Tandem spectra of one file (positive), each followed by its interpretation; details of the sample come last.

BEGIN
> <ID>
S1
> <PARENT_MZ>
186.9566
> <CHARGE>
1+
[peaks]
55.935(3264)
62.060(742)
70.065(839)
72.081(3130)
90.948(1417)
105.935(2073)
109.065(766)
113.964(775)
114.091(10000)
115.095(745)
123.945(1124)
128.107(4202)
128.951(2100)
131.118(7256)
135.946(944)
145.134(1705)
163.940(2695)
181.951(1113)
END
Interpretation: Reads as iron adduct ion (FeC4H5NO4+). (p = 0.87). Retention time: 0.7 min.

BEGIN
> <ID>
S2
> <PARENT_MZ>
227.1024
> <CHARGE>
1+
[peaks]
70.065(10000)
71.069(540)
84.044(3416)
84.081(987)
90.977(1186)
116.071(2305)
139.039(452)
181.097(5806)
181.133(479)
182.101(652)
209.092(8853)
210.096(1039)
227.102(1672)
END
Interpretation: [M+H]+ of C10H14N2O4; a weak lead is Cyclo(Pro-Glu), O=C(O)CCC1NC(=O)C2CCCN2C1=O or something close to it. Likely class: Carboxylic acids and derivatives. (p = 0.61). Retention time: 0.6 min.
Chance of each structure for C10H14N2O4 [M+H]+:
- Cyclo(Pro-Glu), O=C(O)CCC1NC(=O)C2CCCN2C1=O (0.61)
- CC(C(=O)O)N1CC(=O)N2CCCC2C1=O (0.04)
- not listed (0.35)

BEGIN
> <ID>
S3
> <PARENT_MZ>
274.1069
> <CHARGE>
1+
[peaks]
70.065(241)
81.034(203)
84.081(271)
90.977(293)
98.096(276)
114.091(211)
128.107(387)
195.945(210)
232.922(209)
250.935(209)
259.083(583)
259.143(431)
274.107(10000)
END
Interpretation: Tentative composition C15H16NO4+. A better scan would help confirm this. Retention time: 0.7 min.

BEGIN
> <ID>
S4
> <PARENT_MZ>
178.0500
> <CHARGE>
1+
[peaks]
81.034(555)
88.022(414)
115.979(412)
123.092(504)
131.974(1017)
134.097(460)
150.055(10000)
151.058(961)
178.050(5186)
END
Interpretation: Tentative composition C9H8NO3+. (p = 0.79). Retention time: 0.6 min.
Chance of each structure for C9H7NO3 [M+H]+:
- 5-Methoxyisatin, COc1ccc2c(c1)C(=O)C(=O)N2 (0.16)
- not listed (0.84)

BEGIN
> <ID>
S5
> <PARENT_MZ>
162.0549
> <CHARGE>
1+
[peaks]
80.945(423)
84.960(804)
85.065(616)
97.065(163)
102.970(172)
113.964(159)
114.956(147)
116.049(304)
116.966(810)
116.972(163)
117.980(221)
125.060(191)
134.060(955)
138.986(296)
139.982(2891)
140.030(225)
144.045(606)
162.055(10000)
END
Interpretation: Tentative composition C9H8NO2+. Retention time: 0.5 min.

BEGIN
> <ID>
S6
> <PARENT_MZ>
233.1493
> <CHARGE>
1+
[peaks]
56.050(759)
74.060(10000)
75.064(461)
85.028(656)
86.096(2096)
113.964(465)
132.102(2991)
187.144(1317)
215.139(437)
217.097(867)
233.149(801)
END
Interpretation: C10H21N2O4+; most likely C10H20N2O4 as [M+H]+. No structure assigned. Likely class: Carboxylic acids and derivatives. (p = 0.95). Retention time: 0.6 min.
Chance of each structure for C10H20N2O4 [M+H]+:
- Threonylleucine, CC(C)CC(NC(=O)C(N)C(C)O)C(=O)O (0.30)
- Thr-Ile, CCC(C)C(NC(=O)C(N)C(C)O)C(=O)O (0.10)
- not listed (0.60)

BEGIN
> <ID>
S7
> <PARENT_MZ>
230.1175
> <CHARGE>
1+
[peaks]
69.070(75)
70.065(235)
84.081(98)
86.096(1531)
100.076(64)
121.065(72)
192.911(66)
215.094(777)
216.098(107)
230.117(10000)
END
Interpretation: C14H16NO2+; most likely C14H15NO2 as [M+H]+. No structure assigned. Retention time: 0.7 min.

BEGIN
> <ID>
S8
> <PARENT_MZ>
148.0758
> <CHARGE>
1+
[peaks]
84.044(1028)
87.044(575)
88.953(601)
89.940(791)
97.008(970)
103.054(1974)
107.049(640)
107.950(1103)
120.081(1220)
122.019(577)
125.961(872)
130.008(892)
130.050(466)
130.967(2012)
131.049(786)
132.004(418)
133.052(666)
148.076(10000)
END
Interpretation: Composition C9H10NO+; not identified further. Possibly formed in the source. Retention time: 0.5 min.

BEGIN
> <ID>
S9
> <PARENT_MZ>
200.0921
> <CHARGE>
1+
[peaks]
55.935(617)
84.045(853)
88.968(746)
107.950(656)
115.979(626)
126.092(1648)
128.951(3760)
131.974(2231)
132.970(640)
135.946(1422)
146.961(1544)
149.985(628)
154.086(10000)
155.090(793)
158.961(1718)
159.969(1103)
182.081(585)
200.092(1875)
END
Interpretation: Tentative composition C9H14NO4+. A better scan would help confirm this. Retention time: 0.6 min.

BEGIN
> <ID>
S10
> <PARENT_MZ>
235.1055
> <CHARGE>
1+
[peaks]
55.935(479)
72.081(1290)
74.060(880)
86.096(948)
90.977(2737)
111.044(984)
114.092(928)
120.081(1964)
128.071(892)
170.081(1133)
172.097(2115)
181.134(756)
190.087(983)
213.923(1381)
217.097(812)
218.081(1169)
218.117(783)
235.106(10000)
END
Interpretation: C10H16N2NaO3+; most likely C10H16N2O3 as [M+Na]+. No structure assigned. This ion alone may not settle the call. (p = 0.92). Retention time: 0.6 min.

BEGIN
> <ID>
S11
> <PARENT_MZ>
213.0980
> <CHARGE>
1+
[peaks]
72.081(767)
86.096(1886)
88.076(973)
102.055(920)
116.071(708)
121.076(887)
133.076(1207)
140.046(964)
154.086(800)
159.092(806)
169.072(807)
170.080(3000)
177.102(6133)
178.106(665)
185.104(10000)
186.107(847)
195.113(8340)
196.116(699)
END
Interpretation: Tentative composition C8H13N4O3+. Retention time: 0.5 min.

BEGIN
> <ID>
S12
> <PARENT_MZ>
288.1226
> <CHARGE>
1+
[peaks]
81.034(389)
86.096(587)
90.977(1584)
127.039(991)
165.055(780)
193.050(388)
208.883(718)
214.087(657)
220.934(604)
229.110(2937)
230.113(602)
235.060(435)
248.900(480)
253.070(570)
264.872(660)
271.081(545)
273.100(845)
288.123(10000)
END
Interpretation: Tentative composition C16H18NO4+. (p = 0.84). Retention time: 0.6 min.

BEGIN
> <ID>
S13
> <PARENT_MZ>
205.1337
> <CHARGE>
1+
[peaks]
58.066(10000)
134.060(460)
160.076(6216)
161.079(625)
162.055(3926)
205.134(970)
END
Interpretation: [M+H]+ of C12H16N2O; a weak lead is Bufotenine, CN(C)CCc1c[nH]c2ccc(O)cc12 or something close to it. Likely class: Indoles and derivatives. (p = 0.64). Retention time: 0.5 min.
Chance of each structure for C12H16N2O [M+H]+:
- Bufotenine, CN(C)CCc1c[nH]c2ccc(O)cc12 (0.17)
- 2-[2-(dimethylamino)ethyl]-1H-indol-4-ol, CN(C)CCc1cc2c(O)cccc2[nH]1 (0.04)
- Psilocin, CN(C)CCc1c[nH]c2cccc(O)c12 (0.04)
- not listed (0.75)

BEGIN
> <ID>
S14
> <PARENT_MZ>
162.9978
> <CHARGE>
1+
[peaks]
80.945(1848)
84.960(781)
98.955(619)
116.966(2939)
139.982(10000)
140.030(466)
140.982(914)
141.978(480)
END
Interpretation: Reads as inorganic or metal-containing ion. (p = 0.80). Retention time: 0.7 min.

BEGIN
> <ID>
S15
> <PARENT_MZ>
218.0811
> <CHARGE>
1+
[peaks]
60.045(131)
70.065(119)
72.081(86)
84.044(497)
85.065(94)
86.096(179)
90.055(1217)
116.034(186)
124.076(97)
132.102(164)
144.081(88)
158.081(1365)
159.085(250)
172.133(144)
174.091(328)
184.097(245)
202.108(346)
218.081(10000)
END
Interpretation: Tentative composition C12H12NO3+. A better scan would help confirm this. Retention time: 0.6 min.

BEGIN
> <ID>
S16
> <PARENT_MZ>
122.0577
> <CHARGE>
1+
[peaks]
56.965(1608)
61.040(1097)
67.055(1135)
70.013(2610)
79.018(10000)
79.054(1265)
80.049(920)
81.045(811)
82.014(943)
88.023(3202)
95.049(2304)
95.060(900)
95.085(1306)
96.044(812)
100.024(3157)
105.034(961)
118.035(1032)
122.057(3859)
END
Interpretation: Tentative composition C7H8NO+. (p = 0.88). Retention time: 0.5 min.

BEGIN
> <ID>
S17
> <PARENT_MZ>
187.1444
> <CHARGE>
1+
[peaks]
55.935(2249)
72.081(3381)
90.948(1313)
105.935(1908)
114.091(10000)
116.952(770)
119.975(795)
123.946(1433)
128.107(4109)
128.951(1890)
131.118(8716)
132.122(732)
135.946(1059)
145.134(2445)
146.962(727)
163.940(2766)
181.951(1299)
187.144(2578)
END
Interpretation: C9H19N2O2+; most likely C9H18N2O2 as [M+H]+. No structure assigned. A better scan would help confirm this. (p = 0.84). Retention time: 0.7 min.
Chance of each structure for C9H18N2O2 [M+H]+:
- N-(4-acetamidobutyl)propanamide, CCC(=O)NCCCCNC(C)=O (in silico) (0.17)
- not listed (0.83)

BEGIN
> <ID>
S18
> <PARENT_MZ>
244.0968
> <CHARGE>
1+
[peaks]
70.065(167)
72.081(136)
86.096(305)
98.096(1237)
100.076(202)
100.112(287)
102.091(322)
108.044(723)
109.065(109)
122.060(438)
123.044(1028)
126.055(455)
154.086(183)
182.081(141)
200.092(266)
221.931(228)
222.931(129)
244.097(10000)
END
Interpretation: Composition C14H14NO3+; not identified further. Retention time: 0.6 min.

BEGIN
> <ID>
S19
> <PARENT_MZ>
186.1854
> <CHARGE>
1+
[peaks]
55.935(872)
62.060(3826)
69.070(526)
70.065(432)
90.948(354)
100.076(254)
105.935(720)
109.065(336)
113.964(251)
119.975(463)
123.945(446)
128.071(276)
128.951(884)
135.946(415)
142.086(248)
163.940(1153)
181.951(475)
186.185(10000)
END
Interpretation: Tentative composition C11H24NO+. The call may need more than this one scan. Retention time: 0.6 min.

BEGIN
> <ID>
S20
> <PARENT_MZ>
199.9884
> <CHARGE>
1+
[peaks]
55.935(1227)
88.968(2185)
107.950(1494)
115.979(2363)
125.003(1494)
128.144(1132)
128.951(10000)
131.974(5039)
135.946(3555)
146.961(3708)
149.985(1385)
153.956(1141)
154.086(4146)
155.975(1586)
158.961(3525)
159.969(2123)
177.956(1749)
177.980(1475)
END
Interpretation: Reads as inorganic or metal-containing ion. (p = 0.80). Retention time: 0.7 min.

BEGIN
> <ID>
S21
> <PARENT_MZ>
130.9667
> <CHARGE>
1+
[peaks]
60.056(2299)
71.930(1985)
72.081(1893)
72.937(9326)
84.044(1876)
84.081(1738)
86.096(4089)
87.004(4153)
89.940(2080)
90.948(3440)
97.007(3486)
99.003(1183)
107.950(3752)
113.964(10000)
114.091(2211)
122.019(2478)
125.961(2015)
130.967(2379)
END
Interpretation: Reads as iron adduct ion (FeC2H5NO2+). (p = 0.97). Retention time: 0.7 min.

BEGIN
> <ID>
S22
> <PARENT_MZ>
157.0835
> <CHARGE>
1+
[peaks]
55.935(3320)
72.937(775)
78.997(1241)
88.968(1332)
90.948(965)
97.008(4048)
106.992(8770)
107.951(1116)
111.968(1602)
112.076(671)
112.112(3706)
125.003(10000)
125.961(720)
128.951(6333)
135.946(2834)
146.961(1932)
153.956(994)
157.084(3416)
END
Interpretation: Tentative composition C6H14NaO3+. This ion alone may not settle the call. Much of the strong signal is not assigned to this ion. Retention time: 0.6 min.

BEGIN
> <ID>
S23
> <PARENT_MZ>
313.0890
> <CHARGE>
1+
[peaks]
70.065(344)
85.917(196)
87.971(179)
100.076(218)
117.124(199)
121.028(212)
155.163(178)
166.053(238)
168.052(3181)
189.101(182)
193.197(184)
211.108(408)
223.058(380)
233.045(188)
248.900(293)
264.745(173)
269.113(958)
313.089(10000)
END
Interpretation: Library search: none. No formula scored well. Low-mass fragments fit 121.028 C7H5O2+, 100.076 C5H10NO+, 70.065 C4H8N+. Retention time: 0.5 min.

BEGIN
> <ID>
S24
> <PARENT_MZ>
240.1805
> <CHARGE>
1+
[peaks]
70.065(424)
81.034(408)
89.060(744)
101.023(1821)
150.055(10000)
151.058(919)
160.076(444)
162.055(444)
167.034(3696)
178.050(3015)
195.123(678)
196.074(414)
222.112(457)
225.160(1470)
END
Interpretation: Composition C10H26NO5+; not identified further. A better scan would help confirm this. Much of the strong signal is not assigned to this ion. Retention time: 0.6 min.

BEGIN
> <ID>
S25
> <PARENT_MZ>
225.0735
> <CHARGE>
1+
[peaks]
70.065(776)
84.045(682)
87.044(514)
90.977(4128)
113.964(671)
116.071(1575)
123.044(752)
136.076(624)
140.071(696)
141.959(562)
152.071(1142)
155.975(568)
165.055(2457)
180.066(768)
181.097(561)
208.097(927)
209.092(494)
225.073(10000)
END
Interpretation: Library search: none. No formula scored well. Low-mass fragments fit 152.071 C8H10NO2+, 116.071 C5H10NO2+, 87.044 C4H7O2+, 84.045 C4H6NO+, 70.065 C4H8N+. Retention time: 0.7 min.

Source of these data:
Source: Homo sapiens
Mass spectrometer: Q Exactive
Method: positive mode, Q Exactive
Clinical group: schizophrenia
Material: stool
Title: Schizophrenia and aging study
Accession: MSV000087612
